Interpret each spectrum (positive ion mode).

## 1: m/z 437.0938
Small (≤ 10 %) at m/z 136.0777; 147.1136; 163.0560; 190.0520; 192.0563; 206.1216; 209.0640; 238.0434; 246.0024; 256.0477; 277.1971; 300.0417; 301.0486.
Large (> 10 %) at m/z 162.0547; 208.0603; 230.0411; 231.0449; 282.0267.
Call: Tentative composition C20H18N2NaO8+. RT 171 s.
Fragment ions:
  162.0547 = C9H8NO2+
  208.0603 = C10H10NO4+
  282.0267 = C11H8NO8+

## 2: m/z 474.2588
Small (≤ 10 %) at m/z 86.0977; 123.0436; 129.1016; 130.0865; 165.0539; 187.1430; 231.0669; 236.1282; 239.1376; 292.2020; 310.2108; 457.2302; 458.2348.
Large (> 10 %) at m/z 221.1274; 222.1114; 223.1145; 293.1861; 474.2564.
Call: [M+H]+ of C25H35N3O6; a weak lead is NCCCN(CCCCNC(=O)CCc1ccc(O)c(O)c1)C(=O)CCc1ccc(O)c(O)c1 or something close to it. RT 185 s.
Candidates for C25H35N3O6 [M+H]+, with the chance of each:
  Di-dihydrocaffeoyl spermidine, O=C(CCc1ccc(O)c(O)c1)NCCCCNCCCNC(=O)CCc1ccc(O)c(O)c1, p=0.25
  NCCCCN(CCCNC(=O)CCc1ccc(O)c(O)c1)C(=O)CCc1ccc(O)c(O)c1, p=0.20
  NCCCN(CCCCNC(=O)CCc1ccc(O)c(O)c1)C(=O)CCc1ccc(O)c(O)c1, p=0.17
  none of these, p=0.38
Fragment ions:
  123.0436 = C7H7O2+
  221.1274 = C12H17N2O2+
  222.1114 = C12H16NO3+
  236.1282 = C13H18NO3+
  292.2020 = C16H26N3O2+
  293.1861 = C16H25N2O3+
  474.2564 = C25H36N3O6+ precursor

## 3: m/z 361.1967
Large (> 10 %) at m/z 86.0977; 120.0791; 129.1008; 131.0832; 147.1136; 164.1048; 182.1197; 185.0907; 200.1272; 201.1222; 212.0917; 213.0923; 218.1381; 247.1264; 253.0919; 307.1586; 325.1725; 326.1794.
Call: Tentative composition C16H29N2O7+. A better scan would help confirm this. RT 159 s.
Fragment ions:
  86.0977 = C5H12N+
  147.1136 = C6H15N2O2+
  200.1272 = C10H18NO3+
  212.0917 = C10H14NO4+
  213.0923 = C14H13O2+
  218.1381 = C10H20NO4+

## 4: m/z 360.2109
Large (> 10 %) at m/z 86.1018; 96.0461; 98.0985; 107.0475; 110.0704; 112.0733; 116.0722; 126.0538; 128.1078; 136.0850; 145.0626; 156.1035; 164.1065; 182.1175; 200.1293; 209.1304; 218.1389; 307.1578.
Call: Tentative composition C16H30N3O6+. This spectrum alone may not be enough to confirm it. RT 160 s.
Fragment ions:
  107.0475 = C5H5N3+•
  110.0704 = C5H8N3+
  128.1078 = C7H14NO+
  145.0626 = C8H7N3+•
  164.1065 = C10H14NO+
  182.1175 = C10H16NO2+
  200.1293 = C10H18NO3+
  218.1389 = C10H20NO4+

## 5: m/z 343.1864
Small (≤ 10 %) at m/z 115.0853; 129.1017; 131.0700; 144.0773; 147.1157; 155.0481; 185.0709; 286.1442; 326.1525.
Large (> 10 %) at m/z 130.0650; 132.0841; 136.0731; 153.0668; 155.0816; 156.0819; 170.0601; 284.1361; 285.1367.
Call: [M+H]+ of C17H22N6O2; a weak lead is NC(N)=NCCCC1NC(=O)C(Cc2c[nH]c3ccccc23)NC1=O or something close to it. A better scan would help confirm this. RT 156 s.
Candidates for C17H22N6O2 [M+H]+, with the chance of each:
  NC(N)=NCCCC1NC(=O)C(Cc2c[nH]c3ccccc23)NC1=O, p=0.57
  none of these, p=0.43
Fragment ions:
  129.1017 = C6H13N2O+
  130.0650 = C9H8N+
  144.0773 = C5H10N3O2+
  153.0668 = C7H9N2O2+
  155.0816 = C7H11N2O2+
  156.0819 = C11H10N+
  170.0601 = C11H8NO+
  185.0709 = C11H9N2O+
  285.1367 = C15H17N4O2+ loss of C2H6N2

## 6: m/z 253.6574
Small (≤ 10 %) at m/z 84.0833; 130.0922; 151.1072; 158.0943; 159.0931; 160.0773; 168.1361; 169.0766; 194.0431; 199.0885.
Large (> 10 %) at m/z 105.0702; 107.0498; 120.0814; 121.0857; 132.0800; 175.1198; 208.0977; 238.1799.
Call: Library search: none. Formula: undetermined. RT 183 s.

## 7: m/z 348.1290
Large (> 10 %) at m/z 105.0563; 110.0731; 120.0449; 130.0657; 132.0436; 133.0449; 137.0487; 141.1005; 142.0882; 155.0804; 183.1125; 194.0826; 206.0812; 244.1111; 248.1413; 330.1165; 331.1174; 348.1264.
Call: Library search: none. Formula: undetermined. By mass alone: 130.0657 C9H8N+. RT 183 s.

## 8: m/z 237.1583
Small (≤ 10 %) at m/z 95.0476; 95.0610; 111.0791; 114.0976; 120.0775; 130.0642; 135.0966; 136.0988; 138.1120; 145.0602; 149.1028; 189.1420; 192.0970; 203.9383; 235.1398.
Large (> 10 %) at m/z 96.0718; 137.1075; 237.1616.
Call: Tentative composition C13H21N2O2+. A better scan would help confirm this. RT 155 s.
Fragment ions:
  95.0610 = C5H7N2+
  137.1075 = C8H13N2+
  237.1616 = C13H21N2O2+ precursor

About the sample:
Source: Mus musculus
Acquired on: maXis 4G
Material: feces
Extract: methanol-water (7:3)
Treatment: glycocholic acid gavage
Study: Bile acids gavage experiment
MassIVE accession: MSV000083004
